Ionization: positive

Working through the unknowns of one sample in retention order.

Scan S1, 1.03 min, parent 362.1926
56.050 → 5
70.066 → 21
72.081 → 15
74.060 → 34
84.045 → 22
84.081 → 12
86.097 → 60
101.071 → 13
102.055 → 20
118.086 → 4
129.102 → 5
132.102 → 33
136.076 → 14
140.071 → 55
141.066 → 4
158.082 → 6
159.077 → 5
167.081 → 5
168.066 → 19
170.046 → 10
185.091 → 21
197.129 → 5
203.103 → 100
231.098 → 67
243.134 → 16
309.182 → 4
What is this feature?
[M+H]+ of C15H27N3O7; a weak lead is Thr-Glu-Ile, CCC(C)C(NC(=O)C(CCC(=O)O)NC(=O)C(N)C(C)O)C(=O)O or something close to it. Class: Polypeptides.
Candidates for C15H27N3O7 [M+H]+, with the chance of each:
Thr-Glu-Leu, CC(C)CC(NC(=O)C(CCC(=O)O)NC(=O)C(N)C(C)O)C(=O)O (25%)
Thr-Glu-Ile, CCC(C)C(NC(=O)C(CCC(=O)O)NC(=O)C(N)C(C)O)C(=O)O (9%)
none of these (66%)
Annotated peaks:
m/z 243.134 C11H19N2O4+
m/z 231.098 C9H15N2O5+
m/z 203.103 C8H15N2O4+
m/z 197.129 C10H17N2O2+
m/z 185.091 C8H13N2O3+
m/z 170.046 C7H8NO4+
m/z 168.066 C8H10NO3+
m/z 167.081 C8H11N2O2+
m/z 159.077 C6H11N2O3+
m/z 158.082 C7H12NO3+
m/z 141.066 C6H9N2O2+
m/z 140.071 C7H10NO2+
m/z 136.076 C8H10NO+
m/z 132.102 C6H14NO2+
m/z 129.102 C6H13N2O+
m/z 118.086 C5H12NO2+
m/z 102.055 C4H8NO2+
m/z 101.071 C4H9N2O+
m/z 86.097 C5H12N+
m/z 84.081 C5H10N+
m/z 84.045 C4H6NO+
m/z 74.060 C3H8NO+
m/z 72.081 C4H10N+
m/z 70.066 C4H8N+
m/z 56.050 C3H6N+

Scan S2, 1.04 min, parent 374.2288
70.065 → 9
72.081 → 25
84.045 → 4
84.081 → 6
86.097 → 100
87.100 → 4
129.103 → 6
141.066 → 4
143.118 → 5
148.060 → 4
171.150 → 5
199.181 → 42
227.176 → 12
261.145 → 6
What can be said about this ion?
[M+H]+ of C17H31N3O6; a weak lead is Ile-Ile-Glu, CCC(C)C(N)C(=O)NC(C(=O)NC(CCC(=O)O)C(=O)O)C(C)CC or something close to it.
Candidates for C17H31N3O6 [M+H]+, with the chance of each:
Ile-Ile-Glu, CCC(C)C(N)C(=O)NC(C(=O)NC(CCC(=O)O)C(=O)O)C(C)CC (16%)
Leu-Leu-Glu, CC(C)CC(N)C(=O)NC(CC(C)C)C(=O)NC(CCC(=O)O)C(=O)O (10%)
Ile-Leu-Glu, CCC(C)C(N)C(=O)NC(CC(C)C)C(=O)NC(CCC(=O)O)C(=O)O (7%)
Leu-Ile-Glu, CCC(C)C(NC(=O)C(N)CC(C)C)C(=O)NC(CCC(=O)O)C(=O)O (5%)
none of these (62%)
Annotated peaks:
m/z 261.145 C11H21N2O5+
m/z 227.176 C12H23N2O2+
m/z 199.181 C11H23N2O+
m/z 171.150 C9H19N2O+
m/z 148.060 C5H10NO4+
m/z 143.118 C7H15N2O+
m/z 141.066 C6H9N2O2+
m/z 129.103 C6H13N2O+
m/z 86.097 C5H12N+
m/z 84.081 C5H10N+
m/z 84.045 C4H6NO+
m/z 72.081 C4H10N+
m/z 70.065 C4H8N+

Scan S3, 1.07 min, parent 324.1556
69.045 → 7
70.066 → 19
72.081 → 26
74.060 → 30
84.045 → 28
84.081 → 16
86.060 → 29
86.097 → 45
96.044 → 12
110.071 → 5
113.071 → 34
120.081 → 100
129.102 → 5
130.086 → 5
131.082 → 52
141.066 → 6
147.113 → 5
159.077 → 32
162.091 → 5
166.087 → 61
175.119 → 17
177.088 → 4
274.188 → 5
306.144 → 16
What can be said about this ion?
[M+H]+ of C15H21N3O5; a weak lead is Gly-Thr-Phe, CC(O)C(NC(=O)CN)C(=O)NC(Cc1ccccc1)C(=O)O or something close to it. Class: Carboxylic acids and derivatives.
Candidates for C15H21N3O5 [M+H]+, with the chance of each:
Gly-Thr-Phe, CC(O)C(NC(=O)CN)C(=O)NC(Cc1ccccc1)C(=O)O (62%)
Thr-Gly-Phe, CC(O)C(N)C(=O)NCC(=O)NC(Cc1ccccc1)C(=O)O (5%)
none of these (33%)
Annotated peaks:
m/z 306.144 C15H20N3O4+ (loss of H2O)
m/z 177.088 C6H13N2O4+
m/z 166.087 C9H12NO2+
m/z 162.091 C10H12NO+
m/z 159.077 C6H11N2O3+
m/z 147.113 C6H15N2O2+
m/z 141.066 C6H9N2O2+
m/z 131.082 C5H11N2O2+
m/z 130.086 C6H12NO2+
m/z 129.102 C6H13N2O+
m/z 120.081 C8H10N+
m/z 113.071 C5H9N2O+
m/z 110.071 C5H8N3+
m/z 96.044 C5H6NO+
m/z 86.097 C5H12N+
m/z 86.060 C4H8NO+
m/z 84.081 C5H10N+
m/z 84.045 C4H6NO+
m/z 74.060 C3H8NO+
m/z 72.081 C4H10N+
m/z 70.066 C4H8N+
m/z 69.045 C3H5N2+

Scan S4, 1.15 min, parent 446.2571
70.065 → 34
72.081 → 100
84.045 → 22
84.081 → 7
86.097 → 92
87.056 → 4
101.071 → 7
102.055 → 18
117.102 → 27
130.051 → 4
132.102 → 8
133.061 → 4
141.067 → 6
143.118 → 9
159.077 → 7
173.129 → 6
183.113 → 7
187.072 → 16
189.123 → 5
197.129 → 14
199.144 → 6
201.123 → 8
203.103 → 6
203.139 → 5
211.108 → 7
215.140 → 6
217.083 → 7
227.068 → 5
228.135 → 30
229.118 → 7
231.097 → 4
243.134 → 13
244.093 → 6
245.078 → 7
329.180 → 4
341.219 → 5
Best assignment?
Small ions: 143.118 C7H15N2O+, 141.067 C6H9N2O2+, 117.102 C5H13N2O+, 102.055 C4H8NO2+, 101.071 C4H9N2O+, 86.097 C5H12N+, 84.081 C5H10N+, 84.045 C4H6NO+, 72.081 C4H10N+, 70.065 C4H8N+. Possible markers: 86.097 (leucine or isoleucine immonium), 84.045 (glutamate or glutamine fragment), 70.065 (proline immonium). No confident formula. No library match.

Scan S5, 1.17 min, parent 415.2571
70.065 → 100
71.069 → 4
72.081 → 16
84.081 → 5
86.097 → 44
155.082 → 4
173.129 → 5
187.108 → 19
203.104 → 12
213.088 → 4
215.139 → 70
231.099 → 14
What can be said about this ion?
Small ions: 86.097 C5H12N+, 84.081 C5H10N+, 72.081 C4H10N+, 70.065 C4H8N+. Possible markers: 86.097 (leucine or isoleucine immonium), 70.065 (proline immonium). No confident formula. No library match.

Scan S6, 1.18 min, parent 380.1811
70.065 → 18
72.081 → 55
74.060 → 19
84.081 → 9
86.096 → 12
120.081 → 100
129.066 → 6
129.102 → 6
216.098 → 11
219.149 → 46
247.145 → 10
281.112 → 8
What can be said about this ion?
[M+H]+ of C18H25N3O6; a weak lead is Val-Phe-Asp, CC(C)C(N)C(=O)NC(Cc1ccccc1)C(=O)NC(CC(=O)O)C(=O)O or something close to it. Class: Polypeptides.
Candidates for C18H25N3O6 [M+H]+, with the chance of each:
Val-Phe-Asp, CC(C)C(N)C(=O)NC(Cc1ccccc1)C(=O)NC(CC(=O)O)C(=O)O (62%)
none of these (38%)
Annotated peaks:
m/z 247.145 C14H19N2O2+
m/z 219.149 C13H19N2O+
m/z 216.098 C8H14N3O4+
m/z 129.102 C6H13N2O+
m/z 129.066 C5H9N2O2+
m/z 120.081 C8H10N+
m/z 86.096 C5H12N+
m/z 84.081 C5H10N+
m/z 74.060 C3H8NO+
m/z 72.081 C4H10N+
m/z 70.065 C4H8N+

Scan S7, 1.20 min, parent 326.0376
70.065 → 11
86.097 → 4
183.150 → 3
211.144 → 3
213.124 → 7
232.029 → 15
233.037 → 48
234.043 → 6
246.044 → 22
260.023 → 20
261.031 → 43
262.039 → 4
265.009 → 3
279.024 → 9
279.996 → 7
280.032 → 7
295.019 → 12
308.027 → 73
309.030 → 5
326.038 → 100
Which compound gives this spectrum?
[M+H]+ of C11H11N5O3S2, probably Urothion, CSc1c(C(O)CO)sc2nc3nc(N)[nH]c(=O)c3nc12. Class: Pteridines and derivatives.
Candidates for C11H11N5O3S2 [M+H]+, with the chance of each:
Urothion, CSc1c(C(O)CO)sc2nc3nc(N)[nH]c(=O)c3nc12 (77%)
none of these (23%)
Annotated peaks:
m/z 326.038 C11H12N5O3S2+ (precursor)
m/z 308.027 C11H10N5O2S2+ (loss of H2O)
m/z 295.019 C10H9N5O2S2+•
m/z 280.032 C10H10N5OS2+ (loss of CH2O2)
m/z 279.996 C9H6N5O2S2+ (loss of C2H6O)
m/z 279.024 C10H9N5OS2+•
m/z 262.039 C10H8N5O2S+ (loss of CH4OS)
m/z 261.031 C10H7N5O2S+•
m/z 260.023 C10H6N5O2S+ (loss of CH6OS)
m/z 246.044 C10H8N5OS+ (loss of CH4O2S)
m/z 233.037 C9H7N5OS+•
m/z 232.029 C9H6N5OS+ (loss of C2H6O2S)
m/z 70.065 C4H8N+

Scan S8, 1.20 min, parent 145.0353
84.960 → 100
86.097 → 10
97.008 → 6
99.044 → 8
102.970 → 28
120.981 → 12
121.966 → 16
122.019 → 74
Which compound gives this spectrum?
Small ions: 99.044 C5H7O2+. No confident formula. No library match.

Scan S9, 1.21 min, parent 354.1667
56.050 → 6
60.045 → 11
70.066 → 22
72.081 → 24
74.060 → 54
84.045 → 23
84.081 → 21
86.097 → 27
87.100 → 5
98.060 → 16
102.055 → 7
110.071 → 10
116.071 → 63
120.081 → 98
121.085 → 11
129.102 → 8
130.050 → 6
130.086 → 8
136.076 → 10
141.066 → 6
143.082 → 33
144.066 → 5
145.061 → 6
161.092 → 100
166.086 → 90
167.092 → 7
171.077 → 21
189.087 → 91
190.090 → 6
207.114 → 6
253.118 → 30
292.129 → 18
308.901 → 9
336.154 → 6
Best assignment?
[M+H]+ of C16H23N3O6; probably Ser-Thr-Phe, CC(O)C(NC(=O)C(N)CO)C(=O)NC(Cc1ccccc1)C(=O)O or a near isomer. Class: Polypeptides.
Candidates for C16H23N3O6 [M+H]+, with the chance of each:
Ser-Thr-Phe, CC(O)C(NC(=O)C(N)CO)C(=O)NC(Cc1ccccc1)C(=O)O (73%)
none of these (27%)
Annotated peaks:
m/z 292.129 C14H18N3O4+ (loss of C2H6O2)
m/z 253.118 C12H17N2O4+
m/z 207.114 C11H15N2O2+
m/z 189.087 C7H13N2O4+
m/z 171.077 C7H11N2O3+
m/z 166.086 C9H12NO2+
m/z 161.092 C6H13N2O3+
m/z 145.061 C5H9N2O3+
m/z 144.066 C6H10NO3+
m/z 143.082 C6H11N2O2+
m/z 141.066 C6H9N2O2+
m/z 136.076 C8H10NO+
m/z 130.086 C6H12NO2+
m/z 130.050 C5H8NO3+
m/z 129.102 C6H13N2O+
m/z 120.081 C8H10N+
m/z 116.071 C5H10NO2+
m/z 110.071 C5H8N3+
m/z 102.055 C4H8NO2+
m/z 98.060 C5H8NO+
m/z 86.097 C5H12N+
m/z 84.081 C5H10N+
m/z 84.045 C4H6NO+
m/z 74.060 C3H8NO+
m/z 72.081 C4H10N+
m/z 70.066 C4H8N+
m/z 60.045 C2H6NO+
m/z 56.050 C3H6N+

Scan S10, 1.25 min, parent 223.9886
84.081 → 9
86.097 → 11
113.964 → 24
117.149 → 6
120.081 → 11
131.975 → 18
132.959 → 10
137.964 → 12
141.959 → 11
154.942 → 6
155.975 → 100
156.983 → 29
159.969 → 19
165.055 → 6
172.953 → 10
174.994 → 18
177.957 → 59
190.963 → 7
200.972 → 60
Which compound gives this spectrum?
Likely inorganic or metal-containing ion.

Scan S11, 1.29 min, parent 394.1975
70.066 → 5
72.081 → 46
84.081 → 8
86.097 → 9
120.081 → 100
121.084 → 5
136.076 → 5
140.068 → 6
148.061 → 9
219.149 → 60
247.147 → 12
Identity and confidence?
[M+H]+ of C19H27N3O6; a weak lead is Val-Phe-Glu, CC(C)C(N)C(=O)NC(Cc1ccccc1)C(=O)NC(CCC(=O)O)C(=O)O or something close to it.
Candidates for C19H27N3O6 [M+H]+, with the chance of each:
Val-Phe-Glu, CC(C)C(N)C(=O)NC(Cc1ccccc1)C(=O)NC(CCC(=O)O)C(=O)O (54%)
none of these (46%)
Annotated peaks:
m/z 219.149 C13H19N2O+
m/z 148.061 C5H10NO4+
m/z 136.076 C8H10NO+
m/z 120.081 C8H10N+
m/z 86.097 C5H12N+
m/z 84.081 C5H10N+
m/z 72.081 C4H10N+
m/z 70.066 C4H8N+

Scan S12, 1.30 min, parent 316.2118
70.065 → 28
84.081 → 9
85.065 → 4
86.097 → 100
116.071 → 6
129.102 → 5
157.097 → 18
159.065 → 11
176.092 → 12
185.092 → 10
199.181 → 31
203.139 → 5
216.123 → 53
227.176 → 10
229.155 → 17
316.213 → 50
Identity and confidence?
[M+H]+ of C16H29NO5; best candidate, uncertain: COC(=O)CCC(=O)OCCN1C(C)(C)CC(O)CC1(C)C.
Candidates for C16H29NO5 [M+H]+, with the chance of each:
COC(=O)CCC(=O)OCCN1C(C)(C)CC(O)CC1(C)C (55%)
C=C(CC(=O)OC)OOCCN1C(C)(C)CC(O)CC1(C)C (4%)
none of these (41%)
Annotated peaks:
m/z 316.213 C16H30NO5+ (precursor)
m/z 216.123 C10H18NO4+
m/z 176.092 C7H14NO4+
m/z 159.065 C7H11O4+
m/z 116.071 C5H10NO2+
m/z 86.097 C5H12N+
m/z 85.065 C5H9O+
m/z 84.081 C5H10N+
m/z 70.065 C4H8N+

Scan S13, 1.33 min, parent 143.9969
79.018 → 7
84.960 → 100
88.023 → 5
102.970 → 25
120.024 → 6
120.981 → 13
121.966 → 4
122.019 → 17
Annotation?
Likely inorganic or metal-containing ion.

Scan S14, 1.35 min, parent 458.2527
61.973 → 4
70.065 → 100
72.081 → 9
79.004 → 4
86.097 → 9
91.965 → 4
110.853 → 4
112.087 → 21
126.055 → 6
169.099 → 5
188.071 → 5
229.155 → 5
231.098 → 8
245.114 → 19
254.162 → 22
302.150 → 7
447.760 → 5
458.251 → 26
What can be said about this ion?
Small ions: 126.055 C6H8NO2+, 112.087 C5H10N3+, 86.097 C5H12N+, 72.081 C4H10N+, 70.065 C4H8N+. Possible markers: 70.065 (proline immonium). No confident formula. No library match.

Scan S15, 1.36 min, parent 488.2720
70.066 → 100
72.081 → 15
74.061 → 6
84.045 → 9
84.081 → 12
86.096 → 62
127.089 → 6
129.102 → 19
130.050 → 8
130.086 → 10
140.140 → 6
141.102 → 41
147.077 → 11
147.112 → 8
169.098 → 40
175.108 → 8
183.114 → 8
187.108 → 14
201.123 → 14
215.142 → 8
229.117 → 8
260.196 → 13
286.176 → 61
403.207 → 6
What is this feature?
C21H38N5O8+; most likely C21H37N5O8 as [M+H]+. No structure assigned. Class: Polypeptides. This scan alone may not settle the call.
Annotated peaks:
m/z 403.207 C18H31N2O8+ (loss of C3H7N3)
m/z 286.176 C13H24N3O4+
m/z 201.123 C9H17N2O3+
m/z 187.108 C8H15N2O3+
m/z 175.108 C7H15N2O3+
m/z 169.098 C8H13N2O2+
m/z 147.112 C6H15N2O2+
m/z 147.077 C5H11N2O3+
m/z 141.102 C7H13N2O+
m/z 130.086 C6H12NO2+
m/z 130.050 C5H8NO3+
m/z 129.102 C6H13N2O+
m/z 86.096 C5H12N+
m/z 84.081 C5H10N+
m/z 84.045 C4H6NO+
m/z 74.061 C3H8NO+
m/z 72.081 C4H10N+
m/z 70.066 C4H8N+

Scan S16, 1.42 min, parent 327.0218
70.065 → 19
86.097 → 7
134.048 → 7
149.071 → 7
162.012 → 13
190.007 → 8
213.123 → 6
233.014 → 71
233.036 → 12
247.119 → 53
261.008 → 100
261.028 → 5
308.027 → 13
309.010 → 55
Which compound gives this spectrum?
Ion formula probably C11H11N4O4S2+.
Candidates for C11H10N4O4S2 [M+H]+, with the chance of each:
Hirudonucleodisulfide b, CSc1c(C(O)CO)sc2nc3[nH]c(=O)[nH]c(=O)c3nc12 (24%)
none of these (76%)
Annotated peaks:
m/z 233.014 C9H5N4O2S+ (loss of C2H6O2S)
m/z 162.012 C7H4N3S+
m/z 149.071 C8H9N2O+
